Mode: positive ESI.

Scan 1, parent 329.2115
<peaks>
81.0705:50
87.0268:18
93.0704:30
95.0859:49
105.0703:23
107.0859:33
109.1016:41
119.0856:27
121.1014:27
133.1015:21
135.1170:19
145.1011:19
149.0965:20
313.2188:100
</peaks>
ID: Ion formula C21H29O3+; adduct and structure open. Retention 700 s.
Peak formulas, by exact mass: 81.0705 = C6H9+; 93.0704 = C7H9+; 95.0859 = C7H11+; 105.0703 = C8H9+; 107.0859 = C8H11+; 109.1016 = C8H13+; 119.0856 = C9H11+; 121.1014 = C9H13+; 133.1015 = C10H13+ (C11H16O3 lost); 135.1170 = C10H15+ (C11H14O3 lost); 145.1011 = C11H13+ (C10H16O3 lost); 149.0965 = C10H13O+ (C11H16O2 lost)
Possible structures for C21H28O3 [M+H]+ (probability): Pyrethrin I, C=CC=CCC1=C(C)C(OC(=O)C2C(C=C(C)C)C2(C)C)CC1=O (0.14); not listed (0.86)

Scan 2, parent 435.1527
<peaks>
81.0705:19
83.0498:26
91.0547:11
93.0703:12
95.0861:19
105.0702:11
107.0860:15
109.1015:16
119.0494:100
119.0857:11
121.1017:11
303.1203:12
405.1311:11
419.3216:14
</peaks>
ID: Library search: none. Formula: undetermined. Low-mass fragments fit 121.1017 C9H13+, 119.0857 C9H11+, 109.1015 C8H13+, 107.0860 C8H11+, 105.0702 C8H9+, 95.0861 C7H11+, 93.0703 C7H9+, 91.0547 C7H7+, 83.0498 C5H7O+, 81.0705 C6H9+. Retention 703 s.

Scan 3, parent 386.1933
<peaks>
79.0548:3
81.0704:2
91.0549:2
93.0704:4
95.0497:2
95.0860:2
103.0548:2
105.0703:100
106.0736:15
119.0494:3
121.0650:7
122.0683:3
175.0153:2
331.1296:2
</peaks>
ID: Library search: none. Formula: undetermined. Low-mass fragments fit 121.0650 C8H9O+, 105.0703 C8H9+. Retention 708 s.

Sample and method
Species named by the depositors: Streptomyces
Acquired on: Q Exactive
This injection: extract: methanol
Project: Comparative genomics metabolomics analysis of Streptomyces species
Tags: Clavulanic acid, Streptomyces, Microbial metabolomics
